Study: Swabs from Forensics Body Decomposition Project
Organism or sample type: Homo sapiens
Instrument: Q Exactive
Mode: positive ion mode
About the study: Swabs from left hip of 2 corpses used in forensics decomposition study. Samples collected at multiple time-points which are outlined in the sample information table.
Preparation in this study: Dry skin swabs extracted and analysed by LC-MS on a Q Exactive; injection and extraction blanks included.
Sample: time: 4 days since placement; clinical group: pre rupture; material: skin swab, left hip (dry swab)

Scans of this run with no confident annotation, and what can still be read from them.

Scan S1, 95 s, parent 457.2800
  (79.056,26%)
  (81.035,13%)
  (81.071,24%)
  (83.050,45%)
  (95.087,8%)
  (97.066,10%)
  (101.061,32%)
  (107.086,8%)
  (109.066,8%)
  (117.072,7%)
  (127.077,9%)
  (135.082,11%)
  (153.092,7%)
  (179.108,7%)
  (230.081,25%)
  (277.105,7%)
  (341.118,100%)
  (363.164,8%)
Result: Fragment formulas: 83.050 C5H7O+, 81.035 C5H5O+. Ion formula probably C24H41O8+. Some main peaks are unassigned, so the spectrum may be mixed.

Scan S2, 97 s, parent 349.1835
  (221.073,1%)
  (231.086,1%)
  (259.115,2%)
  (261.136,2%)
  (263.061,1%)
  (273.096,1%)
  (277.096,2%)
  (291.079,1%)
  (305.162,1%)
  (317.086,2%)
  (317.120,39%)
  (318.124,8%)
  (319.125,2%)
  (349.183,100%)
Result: Ion formula C14H30NaO8+; adduct and structure open. Another ion of the same compound would help confirm this.

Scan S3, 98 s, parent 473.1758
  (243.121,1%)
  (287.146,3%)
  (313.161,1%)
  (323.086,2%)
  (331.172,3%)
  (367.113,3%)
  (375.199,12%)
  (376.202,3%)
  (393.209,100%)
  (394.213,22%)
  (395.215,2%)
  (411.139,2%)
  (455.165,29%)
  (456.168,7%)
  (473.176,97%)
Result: C16H35NaO12P+; most likely C16H35O12P as [M+Na]+. No structure assigned. Class: Organic phosphoric acids and derivatives. Estimated probability 0.85.
Structure candidates for C16H35O12P [M+Na]+, most likely first: O=P(O)(O)OCCOCCOCCOCCOCCOCCOCCOCCO (in silico): 0.19; something else: 0.81

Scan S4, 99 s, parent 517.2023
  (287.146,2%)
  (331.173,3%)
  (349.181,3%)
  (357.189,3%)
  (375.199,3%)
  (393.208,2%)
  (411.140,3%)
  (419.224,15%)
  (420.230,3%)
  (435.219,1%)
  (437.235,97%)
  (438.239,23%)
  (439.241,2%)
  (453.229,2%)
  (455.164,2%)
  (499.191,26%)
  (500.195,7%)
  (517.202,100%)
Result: C18H39NaO13P+; most likely C18H39O13P as [M+Na]+. No structure assigned. Class: Organic phosphoric acids and derivatives. Estimated probability 0.89.
Structure candidates for C18H39O13P [M+Na]+, most likely first: O=P(O)(O)OCCOCCOCCOCCOCCOCCOCCOCCOCCO (in silico): 0.16; something else: 0.84

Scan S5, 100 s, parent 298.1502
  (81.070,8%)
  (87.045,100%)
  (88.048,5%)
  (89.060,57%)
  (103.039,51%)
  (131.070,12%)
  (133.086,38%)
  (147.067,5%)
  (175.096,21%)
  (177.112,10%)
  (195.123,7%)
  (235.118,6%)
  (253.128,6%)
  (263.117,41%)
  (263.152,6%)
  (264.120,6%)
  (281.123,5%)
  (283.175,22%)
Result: Ion formula probably C11H24NO8+. This spectrum alone may not be enough to confirm it. Estimated probability 0.61.
Structure candidates for C11H20O8 [M+NH4]+, most likely first: O=COCCOCCOCCOCCOCC(=O)O (in silico): 0.10; something else: 0.90

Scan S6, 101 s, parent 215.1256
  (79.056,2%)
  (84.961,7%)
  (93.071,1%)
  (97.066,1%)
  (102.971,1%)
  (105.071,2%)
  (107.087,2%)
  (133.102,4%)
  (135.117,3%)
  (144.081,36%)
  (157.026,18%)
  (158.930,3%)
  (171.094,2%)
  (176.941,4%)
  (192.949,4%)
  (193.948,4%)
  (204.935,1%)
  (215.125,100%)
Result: Ion formula probably C9H20NaO4+. This spectrum alone may not be enough to confirm it.

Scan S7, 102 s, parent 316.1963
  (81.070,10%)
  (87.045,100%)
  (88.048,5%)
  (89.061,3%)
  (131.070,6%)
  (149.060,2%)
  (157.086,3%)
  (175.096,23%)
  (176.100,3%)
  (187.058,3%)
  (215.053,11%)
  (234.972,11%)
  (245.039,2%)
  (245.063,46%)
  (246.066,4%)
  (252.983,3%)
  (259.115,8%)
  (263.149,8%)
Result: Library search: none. No formula scored well. By mass alone: 87.045 C4H7O2+, 81.070 C6H9+.

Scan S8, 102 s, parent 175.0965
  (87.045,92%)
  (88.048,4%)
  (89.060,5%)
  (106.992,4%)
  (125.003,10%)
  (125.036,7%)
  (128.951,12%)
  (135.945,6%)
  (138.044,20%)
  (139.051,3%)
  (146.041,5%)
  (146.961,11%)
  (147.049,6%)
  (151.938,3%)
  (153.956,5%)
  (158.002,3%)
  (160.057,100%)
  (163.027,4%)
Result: C8H15O4+; most likely C8H14O4 as [M+H]+. No structure assigned. Some main peaks are unassigned, so the spectrum may be mixed.

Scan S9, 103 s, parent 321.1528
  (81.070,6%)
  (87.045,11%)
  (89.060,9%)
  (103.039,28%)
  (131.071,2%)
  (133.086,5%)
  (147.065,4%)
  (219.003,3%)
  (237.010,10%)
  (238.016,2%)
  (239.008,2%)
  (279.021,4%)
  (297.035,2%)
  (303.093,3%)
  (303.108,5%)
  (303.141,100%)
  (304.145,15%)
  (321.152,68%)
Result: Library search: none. No formula scored well. By mass alone: 103.039 C4H7O3+, 89.060 C4H9O2+, 87.045 C4H7O2+, 81.070 C6H9+.

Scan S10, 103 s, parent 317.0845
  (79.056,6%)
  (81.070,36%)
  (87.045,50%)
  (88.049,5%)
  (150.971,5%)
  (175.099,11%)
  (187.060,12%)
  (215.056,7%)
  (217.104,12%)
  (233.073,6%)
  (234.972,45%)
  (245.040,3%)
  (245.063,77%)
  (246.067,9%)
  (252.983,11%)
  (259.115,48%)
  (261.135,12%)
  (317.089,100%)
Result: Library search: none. No formula scored well. By mass alone: 87.045 C4H7O2+, 81.070 C6H9+.

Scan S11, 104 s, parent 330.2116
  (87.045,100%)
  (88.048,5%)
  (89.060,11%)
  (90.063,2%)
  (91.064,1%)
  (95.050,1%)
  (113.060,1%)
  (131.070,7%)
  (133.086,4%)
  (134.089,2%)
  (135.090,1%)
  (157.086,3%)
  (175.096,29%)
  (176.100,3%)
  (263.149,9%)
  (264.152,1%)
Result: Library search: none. No formula scored well. By mass alone: 89.060 C4H9O2+, 87.045 C4H7O2+.

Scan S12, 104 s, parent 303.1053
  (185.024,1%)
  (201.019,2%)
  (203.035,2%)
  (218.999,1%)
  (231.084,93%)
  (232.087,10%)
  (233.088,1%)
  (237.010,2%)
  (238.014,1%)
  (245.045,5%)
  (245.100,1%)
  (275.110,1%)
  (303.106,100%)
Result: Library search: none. Candidate ion formulas, none certain: C17H19O3S+ (score 0.24, explains 50%).

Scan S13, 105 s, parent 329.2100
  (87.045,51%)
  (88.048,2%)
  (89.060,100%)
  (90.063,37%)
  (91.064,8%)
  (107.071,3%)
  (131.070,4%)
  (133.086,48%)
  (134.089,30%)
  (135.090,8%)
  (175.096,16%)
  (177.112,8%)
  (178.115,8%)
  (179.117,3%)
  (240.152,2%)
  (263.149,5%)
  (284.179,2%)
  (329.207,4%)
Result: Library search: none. No formula scored well. By mass alone: 89.060 C4H9O2+, 87.045 C4H7O2+.

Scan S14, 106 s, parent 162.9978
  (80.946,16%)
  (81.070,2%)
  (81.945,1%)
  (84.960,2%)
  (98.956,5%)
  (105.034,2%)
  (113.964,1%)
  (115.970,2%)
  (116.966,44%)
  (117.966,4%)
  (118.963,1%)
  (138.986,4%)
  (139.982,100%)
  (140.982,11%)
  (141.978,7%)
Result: Likely inorganic or metal-containing ion. Estimated probability 0.80.

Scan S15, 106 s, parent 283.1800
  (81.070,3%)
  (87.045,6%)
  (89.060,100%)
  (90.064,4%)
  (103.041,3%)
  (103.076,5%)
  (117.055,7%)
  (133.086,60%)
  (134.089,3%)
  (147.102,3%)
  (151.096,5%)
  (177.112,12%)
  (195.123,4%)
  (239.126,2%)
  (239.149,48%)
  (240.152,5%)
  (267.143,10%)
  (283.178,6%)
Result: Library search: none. No formula scored well. By mass alone: 89.060 C4H9O2+.

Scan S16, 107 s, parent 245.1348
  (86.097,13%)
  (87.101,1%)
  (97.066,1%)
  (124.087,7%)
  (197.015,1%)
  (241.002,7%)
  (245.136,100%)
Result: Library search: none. No formula scored well.

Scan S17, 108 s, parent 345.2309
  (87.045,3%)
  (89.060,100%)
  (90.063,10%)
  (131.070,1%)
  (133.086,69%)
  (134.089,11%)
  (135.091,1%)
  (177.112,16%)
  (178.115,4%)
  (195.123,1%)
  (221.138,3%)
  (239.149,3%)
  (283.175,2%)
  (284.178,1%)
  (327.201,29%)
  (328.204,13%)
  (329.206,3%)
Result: [M+NH4]+ of C14H30O8, probably heptaethylene glycol, OCCOCCOCCOCCOCCOCCOCCO. Class: Organooxygen compounds. What was isolated is the M+1 isotope of that ion. Estimated probability 0.88.

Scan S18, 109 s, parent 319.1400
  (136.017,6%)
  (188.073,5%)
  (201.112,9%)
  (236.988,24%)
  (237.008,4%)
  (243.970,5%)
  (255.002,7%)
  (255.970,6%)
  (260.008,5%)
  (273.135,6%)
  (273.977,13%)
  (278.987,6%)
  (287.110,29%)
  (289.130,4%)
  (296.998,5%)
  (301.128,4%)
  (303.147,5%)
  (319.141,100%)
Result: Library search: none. No formula scored well. Losses from the precursor: CH2O to 289.130, CH2O2 to 273.135.

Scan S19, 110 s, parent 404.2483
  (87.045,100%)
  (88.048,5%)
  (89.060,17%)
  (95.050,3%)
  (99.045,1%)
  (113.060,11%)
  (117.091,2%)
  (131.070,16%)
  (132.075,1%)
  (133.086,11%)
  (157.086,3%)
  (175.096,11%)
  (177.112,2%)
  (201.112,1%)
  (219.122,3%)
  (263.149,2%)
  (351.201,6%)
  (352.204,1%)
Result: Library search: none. Candidate ion formulas, none certain: C20H38NO5S+ (score 0.08, explains 83%). By mass alone: 113.060 C6H9O2+, 89.060 C4H9O2+, 87.045 C4H7O2+.

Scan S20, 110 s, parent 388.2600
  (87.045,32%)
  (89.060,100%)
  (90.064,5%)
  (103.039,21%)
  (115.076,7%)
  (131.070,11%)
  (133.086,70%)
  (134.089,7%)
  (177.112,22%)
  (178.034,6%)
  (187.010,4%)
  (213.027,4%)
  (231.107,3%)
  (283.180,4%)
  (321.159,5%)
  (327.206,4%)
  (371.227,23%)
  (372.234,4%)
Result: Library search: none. No formula scored well. By mass alone: 131.070 C6H11O3+, 115.076 C6H11O2+, 103.039 C4H7O3+, 89.060 C4H9O2+, 87.045 C4H7O2+.

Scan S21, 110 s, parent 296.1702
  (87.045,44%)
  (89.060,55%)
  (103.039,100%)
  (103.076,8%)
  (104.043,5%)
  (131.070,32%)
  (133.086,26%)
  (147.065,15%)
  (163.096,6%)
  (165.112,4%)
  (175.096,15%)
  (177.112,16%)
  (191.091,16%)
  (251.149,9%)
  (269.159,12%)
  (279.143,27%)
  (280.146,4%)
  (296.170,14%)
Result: Fragment formulas: 279.143 C12H23O7+, 191.091 C8H15O5+, 131.070 C6H11O3+, 103.039 C4H7O3+, 89.060 C4H9O2+, 87.045 C4H7O2+. [M+NH4]+ of C12H22O7; best candidate, uncertain: 1,4,7,10,13,16-hexaoxacyclooctadecan-2-one, O=C1COCCOCCOCCOCCOCCO1. Estimated probability 0.65.
Structure candidates for C12H22O7 [M+NH4]+, most likely first: 1,4,7,10,13,16-hexaoxacyclooctadecan-2-one, O=C1COCCOCCOCCOCCOCCO1: 0.65; something else: 0.35

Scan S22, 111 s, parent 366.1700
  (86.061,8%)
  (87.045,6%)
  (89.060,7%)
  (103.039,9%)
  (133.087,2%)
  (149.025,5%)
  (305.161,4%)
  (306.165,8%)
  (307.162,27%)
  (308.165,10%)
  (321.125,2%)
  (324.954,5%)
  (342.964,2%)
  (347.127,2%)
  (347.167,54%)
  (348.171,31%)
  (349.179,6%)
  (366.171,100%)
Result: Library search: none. No formula scored well. By mass alone: 103.039 C4H7O3+, 89.060 C4H9O2+, 86.061 C4H8NO+.

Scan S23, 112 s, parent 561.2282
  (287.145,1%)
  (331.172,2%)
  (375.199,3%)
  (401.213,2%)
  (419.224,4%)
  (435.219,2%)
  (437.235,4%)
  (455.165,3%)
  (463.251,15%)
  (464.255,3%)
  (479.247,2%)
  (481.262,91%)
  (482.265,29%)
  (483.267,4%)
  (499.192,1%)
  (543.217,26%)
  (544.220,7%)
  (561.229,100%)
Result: C20H43NaO14P+; most likely C20H43O14P as [M+Na]+. No structure assigned. Estimated probability 0.81.
Structure candidates for C20H43O14P [M+Na]+, most likely first: O=P(O)(O)OCCOCCOCCOCCOCCOCCOCCOCCOCCOCCO (in silico): 0.16; something else: 0.84

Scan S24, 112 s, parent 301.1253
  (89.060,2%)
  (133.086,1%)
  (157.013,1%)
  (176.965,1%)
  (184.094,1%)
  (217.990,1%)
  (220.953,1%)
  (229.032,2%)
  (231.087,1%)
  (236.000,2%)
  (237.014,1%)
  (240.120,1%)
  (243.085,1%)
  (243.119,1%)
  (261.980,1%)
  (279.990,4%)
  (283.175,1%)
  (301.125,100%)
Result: Ion formula probably C12H22NaO7+. Another ion of the same compound would help confirm this.

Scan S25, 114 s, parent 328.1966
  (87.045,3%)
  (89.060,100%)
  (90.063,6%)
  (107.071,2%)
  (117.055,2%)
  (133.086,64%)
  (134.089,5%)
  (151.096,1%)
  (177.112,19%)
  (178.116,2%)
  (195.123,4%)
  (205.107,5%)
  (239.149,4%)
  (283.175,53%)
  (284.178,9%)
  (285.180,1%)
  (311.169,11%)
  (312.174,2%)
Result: Fragment formulas: 311.169 C13H27O8+, 283.175 C12H27O7+, 89.060 C4H9O2+. [M+NH4]+ of C13H26O8, probably O=COCCOCCOCCOCCOCCOCCO. Class: Carboxylic acids and derivatives. Estimated probability 0.74.
Structure candidates for C13H26O8 [M+NH4]+, most likely first: O=COCCOCCOCCOCCOCCOCCO: 0.74; something else: 0.26
